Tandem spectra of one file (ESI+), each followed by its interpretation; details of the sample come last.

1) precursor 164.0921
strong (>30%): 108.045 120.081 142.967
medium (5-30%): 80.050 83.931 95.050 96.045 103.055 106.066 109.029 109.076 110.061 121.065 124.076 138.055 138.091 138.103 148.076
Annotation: Low-mass fragments fit 109.076 C6H9N2+. No confident formula. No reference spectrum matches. Eluted at 0.6 min.

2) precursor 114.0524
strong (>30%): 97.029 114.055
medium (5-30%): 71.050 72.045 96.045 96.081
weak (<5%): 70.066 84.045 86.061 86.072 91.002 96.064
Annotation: No confident formula. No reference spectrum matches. Eluted at 1.1 min.

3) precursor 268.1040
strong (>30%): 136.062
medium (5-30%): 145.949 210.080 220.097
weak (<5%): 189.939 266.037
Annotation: Likely formula C10H13N5O4 ([M+H]+, ion C10H14N5O4+). Estimated probability 0.77. Eluted at 1.5 min.
Peak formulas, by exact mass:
  m/z 136.062 C5H6N5+ (loss of C5H8O4)
Candidates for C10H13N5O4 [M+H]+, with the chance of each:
  2-(hydroxymethyl)-5-(2-imino-1H-purin-9-yl)oxolane-3,4-diol, N=c1nc2c(c[nH]1)ncn2C1OC(CO)C(O)C1O (0.12)
  Adenosine, Nc1ncnc2c1ncn2C1OC(CO)C(O)C1O (0.09)
  2-(6-aminopurin-9-yl)-5-methoxyoxolane-3,4-diol, COC1OC(n2cnc3c(N)ncnc32)C(O)C1O (0.08)
  not listed (0.71)

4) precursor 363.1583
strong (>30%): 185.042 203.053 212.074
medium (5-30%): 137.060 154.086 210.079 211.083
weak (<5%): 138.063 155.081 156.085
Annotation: Low-mass fragments fit 154.086 C8H12NO2+, 137.060 C8H9O2+. Candidate ion formulas, none certain: C15H27N2O6S+, score 0.47. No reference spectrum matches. Eluted at 1.5 min.

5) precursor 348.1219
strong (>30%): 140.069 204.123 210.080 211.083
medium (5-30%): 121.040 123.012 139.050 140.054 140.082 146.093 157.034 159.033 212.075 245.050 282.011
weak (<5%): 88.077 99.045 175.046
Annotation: Low-mass fragments fit 146.093 C5H12N3O2+, 140.082 C6H10N3O+, 139.050 C6H7N2O2+. Candidate ion formulas, none certain: C15H19N5O3P+, score 0.10. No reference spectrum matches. Eluted at 1.5 min.

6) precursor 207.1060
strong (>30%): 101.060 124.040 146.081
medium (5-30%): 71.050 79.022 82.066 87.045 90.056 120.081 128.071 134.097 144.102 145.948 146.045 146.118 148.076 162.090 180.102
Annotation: Low-mass fragments fit 134.097 C9H12N+, 101.060 C5H9O2+, 87.045 C4H7O2+. No confident formula. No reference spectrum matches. Eluted at 1.5 min.

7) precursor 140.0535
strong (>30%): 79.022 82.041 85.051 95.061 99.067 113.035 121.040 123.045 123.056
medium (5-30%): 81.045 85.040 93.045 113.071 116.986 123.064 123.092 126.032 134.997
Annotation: Composition C6H7N2O2+; not identified further. The selected precursor is its M+1 isotope peak. Eluted at 1.5 min.

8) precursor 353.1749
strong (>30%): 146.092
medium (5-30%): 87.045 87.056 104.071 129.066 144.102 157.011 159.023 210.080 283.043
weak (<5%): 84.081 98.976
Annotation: Low-mass fragments fit 146.092 C5H12N3O2+, 144.102 C7H14NO2+, 129.066 C5H9N2O2+, 104.071 C4H10NO2+, 87.045 C4H7O2+. No confident formula. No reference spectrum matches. Eluted at 1.6 min.

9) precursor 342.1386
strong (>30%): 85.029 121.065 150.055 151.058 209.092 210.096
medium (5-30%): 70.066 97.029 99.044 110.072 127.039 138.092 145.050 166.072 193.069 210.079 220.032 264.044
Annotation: Best ion formula, uncertain: C12H24NO10+. This scan alone may not settle the call. Eluted at 1.7 min.

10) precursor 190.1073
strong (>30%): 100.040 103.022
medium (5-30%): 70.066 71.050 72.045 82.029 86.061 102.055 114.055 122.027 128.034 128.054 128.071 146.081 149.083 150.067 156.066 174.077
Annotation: Best ion formula, uncertain: C8H16NO4+. Estimated probability 0.88. Eluted at 1.8 min.
Peak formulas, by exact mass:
  m/z 70.066 C4H8N+ (loss of C4H8O4)
  m/z 71.050 C4H7O+ (loss of C4H9NO3)
  m/z 72.045 C3H6NO+ (loss of C5H10O3)
  m/z 82.029 C4H4NO+ (loss of C4H12O3)
  m/z 86.061 C4H8NO+ (loss of C4H8O3)
  m/z 100.040 C4H6NO2+ (loss of C4H10O2)
  m/z 102.055 C4H8NO2+ (loss of C4H8O2)
  m/z 114.055 C5H8NO2+ (loss of C3H8O2)
  m/z 128.034 C5H6NO3+ (loss of C3H10O)
  m/z 128.071 C6H10NO2+ (loss of C2H6O2)
  m/z 146.081 C6H12NO3+ (loss of C2H4O)
  m/z 156.066 C7H10NO3+ (loss of CH6O)
  m/z 174.077 C7H12NO4+ (loss of CH4)

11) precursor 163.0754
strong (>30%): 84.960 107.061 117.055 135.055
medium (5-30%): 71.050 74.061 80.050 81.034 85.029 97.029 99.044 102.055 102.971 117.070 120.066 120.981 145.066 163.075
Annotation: Likely formula C10H10O2 ([M+H]+, ion C10H11O2+). Some main peaks are unassigned, so the spectrum may be mixed. Eluted at 1.8 min.

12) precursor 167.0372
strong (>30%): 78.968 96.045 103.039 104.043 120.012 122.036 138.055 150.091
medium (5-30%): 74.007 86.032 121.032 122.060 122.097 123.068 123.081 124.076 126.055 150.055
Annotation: Best ion formula, uncertain: C5H11O4S+. This spectrum alone may not be enough to confirm it. Some main peaks are unassigned, so the spectrum may be mixed. Eluted at 1.9 min.

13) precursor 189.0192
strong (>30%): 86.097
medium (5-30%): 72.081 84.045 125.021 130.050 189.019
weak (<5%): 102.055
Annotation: Low-mass fragments fit 84.045 C4H6NO+. No confident formula. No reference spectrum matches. Eluted at 2.0 min.

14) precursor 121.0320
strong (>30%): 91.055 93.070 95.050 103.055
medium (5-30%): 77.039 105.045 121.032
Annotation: No confident formula. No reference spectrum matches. Eluted at 2.0 min.

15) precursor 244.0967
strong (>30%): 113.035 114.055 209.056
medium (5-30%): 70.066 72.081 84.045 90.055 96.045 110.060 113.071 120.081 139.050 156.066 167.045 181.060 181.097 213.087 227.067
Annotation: Best ion formula, uncertain: C14H14NO3+. Estimated probability 0.81. Eluted at 2.1 min.
Peak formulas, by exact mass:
  m/z 70.066 C4H8N+ (loss of C10H6O3)
  m/z 84.045 C4H6NO+ (loss of C10H8O2)
  m/z 90.055 C3H8NO2+ (loss of C11H6O)
  m/z 96.045 C5H6NO+ (loss of C9H8O2)
  m/z 110.060 C6H8NO+ (loss of C8H6O2)
  m/z 114.055 C5H8NO2+ (loss of C9H6O)
  m/z 120.081 C8H10N+ (loss of C6H4O3)
  m/z 156.066 C7H10NO3+ (loss of C7H4)

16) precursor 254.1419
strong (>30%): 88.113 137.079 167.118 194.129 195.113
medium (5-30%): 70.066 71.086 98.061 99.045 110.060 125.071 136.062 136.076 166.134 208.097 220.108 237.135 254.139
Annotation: Low-mass fragments fit 166.134 C9H16N3+, 136.062 C5H6N5+, 88.113 C5H14N+. No confident formula. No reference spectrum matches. Eluted at 2.1 min.

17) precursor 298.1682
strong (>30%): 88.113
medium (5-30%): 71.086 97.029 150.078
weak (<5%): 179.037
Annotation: Low-mass fragments fit 150.078 C6H8N5+, 97.029 C5H5O2+, 88.113 C5H14N+. Candidate ion formulas, none certain: C12H28NO5S+, score 0.46. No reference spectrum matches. Eluted at 2.1 min.

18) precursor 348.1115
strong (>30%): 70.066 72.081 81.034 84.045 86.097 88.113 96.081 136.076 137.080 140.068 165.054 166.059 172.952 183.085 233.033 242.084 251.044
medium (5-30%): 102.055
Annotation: Low-mass fragments fit 136.076 C8H10NO+, 102.055 C4H8NO2+, 96.081 C6H10N+, 88.113 C5H14N+, 84.045 C4H6NO+. Commonly read as 136.076 (tyrosine immonium), 84.045 (glutamate or glutamine fragment), though other structures fit. No confident formula. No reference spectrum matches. Eluted at 2.1 min.

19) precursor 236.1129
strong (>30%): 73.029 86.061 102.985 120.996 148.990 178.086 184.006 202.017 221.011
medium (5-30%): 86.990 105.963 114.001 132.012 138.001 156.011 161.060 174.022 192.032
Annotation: Best ion formula, uncertain: C9H18NO6+. Some main peaks are unassigned, so the spectrum may be mixed. Eluted at 2.1 min.

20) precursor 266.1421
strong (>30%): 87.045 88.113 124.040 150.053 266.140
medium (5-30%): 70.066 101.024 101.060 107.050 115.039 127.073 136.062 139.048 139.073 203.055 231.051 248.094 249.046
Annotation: Low-mass fragments fit 136.062 C5H6N5+, 101.060 C5H9O2+, 88.113 C5H14N+, 87.045 C4H7O2+. Commonly read as 136.062 (protonated adenine), though other structures fit. No confident formula. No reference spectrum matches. Eluted at 2.2 min.

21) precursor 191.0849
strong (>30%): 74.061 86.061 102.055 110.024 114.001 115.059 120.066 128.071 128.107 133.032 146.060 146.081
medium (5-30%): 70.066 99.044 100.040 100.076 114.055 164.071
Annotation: Best ion formula, uncertain: C7H15N2O2S+. Estimated probability 0.60. Eluted at 2.2 min.
Peak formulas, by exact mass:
  m/z 70.066 C4H8N+ (loss of C3H7NO2S)
  m/z 74.061 C3H8NO+ (loss of C4H7NOS)
  m/z 86.061 C4H8NO+ (loss of C3H7NOS)
  m/z 99.044 C5H7O2+ (loss of C2H8N2S)
  m/z 100.040 C4H6NO2+ (loss of C3H9NS)
  m/z 100.076 C5H10NO+ (loss of C2H5NOS)
  m/z 102.055 C4H8NO2+ (loss of C3H7NS)
  m/z 114.001 C4H4NOS+ (loss of C3H11NO)
  m/z 114.055 C5H8NO2+ (loss of C2H7NS)
  m/z 128.071 C6H10NO2+ (loss of CH5NS)
  m/z 128.107 C7H14NO+ (loss of HNOS)
  m/z 133.032 C5H9O2S+ (loss of C2H6N2)

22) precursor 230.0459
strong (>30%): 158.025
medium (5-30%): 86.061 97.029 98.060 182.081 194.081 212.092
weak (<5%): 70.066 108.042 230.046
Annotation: Likely formula C7H13NO4S ([M+Na]+, ion C7H13NNaO4S+). Likely class: Carboxylic acids and derivatives. This ion alone may not settle the call. Estimated probability 0.87. Eluted at 2.3 min.
Peak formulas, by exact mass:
  m/z 86.061 C4H8NO+ (loss of C3H5NaO3S)
  m/z 97.029 C5H5O2+ (loss of C2H8NNaO2S)
  m/z 98.060 C5H8NO+ (loss of C2H5NaO3S)
  m/z 108.042 C4H7NNaO+ (loss of C3H6O3S)
  m/z 158.025 C4H9NNaO2S+ (loss of C3H4O2)
  m/z 230.046 C7H13NNaO4S+ (precursor)

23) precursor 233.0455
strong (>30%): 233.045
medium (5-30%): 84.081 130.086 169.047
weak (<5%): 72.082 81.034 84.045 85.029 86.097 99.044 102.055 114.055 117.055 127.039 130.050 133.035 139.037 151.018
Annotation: Low-mass fragments fit 130.050 C5H8NO3+, 127.039 C6H7O3+, 114.055 C5H8NO2+, 102.055 C4H8NO2+, 85.029 C4H5O2+, 84.081 C5H10N+, 84.045 C4H6NO+, 81.034 C5H5O+. Commonly read as 84.081 (lysine or pipecolate immonium), 84.045 (glutamate or glutamine fragment), though other structures fit. No confident formula. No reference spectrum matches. Eluted at 2.3 min.

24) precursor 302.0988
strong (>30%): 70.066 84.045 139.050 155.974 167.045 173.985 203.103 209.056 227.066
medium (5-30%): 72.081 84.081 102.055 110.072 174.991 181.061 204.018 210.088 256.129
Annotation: Mass differences fit C2H5NO2 to 227.066. Low-mass fragments fit 139.050 C6H7N2O2+, 110.072 C5H8N3+, 102.055 C4H8NO2+, 84.045 C4H6NO+. Commonly read as 84.045 (glutamate or glutamine fragment), though other structures fit. No confident formula. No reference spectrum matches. Eluted at 2.4 min.

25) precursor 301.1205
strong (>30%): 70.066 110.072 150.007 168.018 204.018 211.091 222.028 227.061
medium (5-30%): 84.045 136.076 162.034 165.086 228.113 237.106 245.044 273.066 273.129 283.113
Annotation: Low-mass fragments fit 136.076 C8H10NO+, 110.072 C5H8N3+, 84.045 C4H6NO+. Commonly read as 136.076 (tyrosine immonium), 110.072 (histidine immonium), 84.045 (glutamate or glutamine fragment), though other structures fit. No confident formula. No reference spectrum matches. Eluted at 2.5 min.

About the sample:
Source given for the study: Streptomyces
Mass spectrometer: Q Exactive
Extract: methanol
Genotype: wild type
Data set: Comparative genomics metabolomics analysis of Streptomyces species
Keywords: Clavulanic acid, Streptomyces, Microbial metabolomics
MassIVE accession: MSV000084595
